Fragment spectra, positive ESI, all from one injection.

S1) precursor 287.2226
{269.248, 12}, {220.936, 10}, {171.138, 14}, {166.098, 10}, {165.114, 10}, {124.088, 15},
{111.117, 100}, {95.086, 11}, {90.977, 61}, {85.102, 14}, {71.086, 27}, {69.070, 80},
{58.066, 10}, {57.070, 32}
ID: [M+H]+ of C16H30O4, probably 2,2,4-Trimethyl-1,3-pentadienol diisobutyrate, CC(C)C(=O)OCC(C)(C)C(OC(=O)C(C)C)C(C)C. Likely class: Carboxylic acids and derivatives. Retention 368 s.
Peak assignments: m/z 57.070 C4H9+; m/z 69.070 C5H9+; m/z 71.086 C5H11+; m/z 85.102 C6H13+; m/z 95.086 C7H11+; m/z 111.117 C8H15+; m/z 171.138 C10H19O2+
Candidates for C16H30O4 [M+H]+, with the chance of each: 2,2,4-Trimethyl-1,3-pentadienol diisobutyrate, CC(C)C(=O)OCC(C)(C)C(OC(=O)C(C)C)C(C)C: 75%; 2,4,4-trimethylpentane-1,3-diyl bis(2-methylpropanoate), CC(C)C(=O)OCC(C)C(OC(=O)C(C)C)C(C)(C)C: 5%; something else: 20%

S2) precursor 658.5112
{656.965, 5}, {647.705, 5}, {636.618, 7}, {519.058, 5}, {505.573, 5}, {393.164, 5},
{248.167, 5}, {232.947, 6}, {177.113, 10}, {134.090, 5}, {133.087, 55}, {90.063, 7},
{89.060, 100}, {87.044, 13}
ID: Fragments with one fitting formula: 133.087 C6H13O3+, 89.060 C4H9O2+, 87.044 C4H7O2+. Possible markers: 133.087 (polyethylene glycol unit), 89.060 (polyethylene glycol unit). Formula: undetermined. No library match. Retention 369 s.

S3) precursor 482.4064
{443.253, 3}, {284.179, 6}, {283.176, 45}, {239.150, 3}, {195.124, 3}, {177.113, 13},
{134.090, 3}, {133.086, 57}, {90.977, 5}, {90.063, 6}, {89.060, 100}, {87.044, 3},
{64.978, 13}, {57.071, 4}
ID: Ion C25H56NO7+, likely [M+NH4]+ of C25H52O7; structure open. Retention 375 s.
Peak assignments: m/z 57.071 C4H9+; m/z 283.176 C12H27O7+
Candidates for C25H52O7 [M+NH4]+, with the chance of each: CCCCCCCCCCCCCOCCOCCOCCOCCOCCOCCO: 23%; CCCCCCCCCCCC(C)OCCOCCOCCOCCOCCOCCO (in silico): 9%; something else: 68%

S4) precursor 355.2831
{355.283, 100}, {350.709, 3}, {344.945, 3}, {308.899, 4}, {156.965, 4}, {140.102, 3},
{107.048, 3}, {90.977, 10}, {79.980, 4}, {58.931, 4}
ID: Composition C19H40NaO4+; not identified further. This ion alone may not settle the call. Retention 377 s.

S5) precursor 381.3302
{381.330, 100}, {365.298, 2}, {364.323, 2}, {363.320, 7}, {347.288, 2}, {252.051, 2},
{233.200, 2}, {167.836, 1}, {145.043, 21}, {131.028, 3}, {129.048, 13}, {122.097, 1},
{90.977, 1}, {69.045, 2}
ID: Neutral losses: H2O to 363.320. Fragments with one fitting formula: 122.097 C8H12N+, 69.045 C3H5N2+. Formula: undetermined. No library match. Retention 379 s.

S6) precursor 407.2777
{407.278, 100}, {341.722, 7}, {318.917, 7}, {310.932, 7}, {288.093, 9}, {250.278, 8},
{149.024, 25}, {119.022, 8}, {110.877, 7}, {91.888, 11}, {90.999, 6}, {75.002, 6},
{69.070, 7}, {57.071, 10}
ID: Tentative composition C22H40NaO5+. This ion alone may not settle the call. Retention 387 s.

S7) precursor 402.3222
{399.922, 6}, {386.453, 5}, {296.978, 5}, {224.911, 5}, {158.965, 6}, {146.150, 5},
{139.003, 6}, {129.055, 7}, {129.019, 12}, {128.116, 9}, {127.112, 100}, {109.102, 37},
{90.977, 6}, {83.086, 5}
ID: Ion C22H44NO5+, likely [M+NH4]+ of C22H40O5; structure open. Retention 387 s.
Peak assignments: m/z 83.086 C6H11+; m/z 109.102 C8H13+; m/z 127.112 C8H15O+; m/z 129.019 C5H5O4+; m/z 129.055 C6H9O3+

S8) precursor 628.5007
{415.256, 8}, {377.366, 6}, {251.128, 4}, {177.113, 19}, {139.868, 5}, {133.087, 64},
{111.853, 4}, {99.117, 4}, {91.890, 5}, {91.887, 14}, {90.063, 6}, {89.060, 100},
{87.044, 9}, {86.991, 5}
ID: Tentatively CCCCCCCCCCCCCCOCCOCCOCCOCCOCCOCCOCCOCCOCCO or a related isomer (C32H66O10, [M+NH4]+). Likely class: Organooxygen compounds. Retention 389 s.
Peak assignments: m/z 87.044 C4H7O2+; m/z 89.060 C4H9O2+; m/z 99.117 C7H15+; m/z 133.087 C6H13O3+; m/z 177.113 C8H17O4+; m/z 251.128 C14H19O4+; m/z 415.256 C18H39O10+
Candidates for C32H66O10 [M+NH4]+, with the chance of each: CCCCCCCCCCCCCCOCCOCCOCCOCCOCCOCCOCCOCCOCCO: 64%; something else: 36%

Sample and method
Acquired on: Q Exactive
Study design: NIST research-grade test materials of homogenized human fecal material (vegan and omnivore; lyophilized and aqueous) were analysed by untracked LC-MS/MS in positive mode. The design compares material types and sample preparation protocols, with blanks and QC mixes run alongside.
Run type: blank
Method: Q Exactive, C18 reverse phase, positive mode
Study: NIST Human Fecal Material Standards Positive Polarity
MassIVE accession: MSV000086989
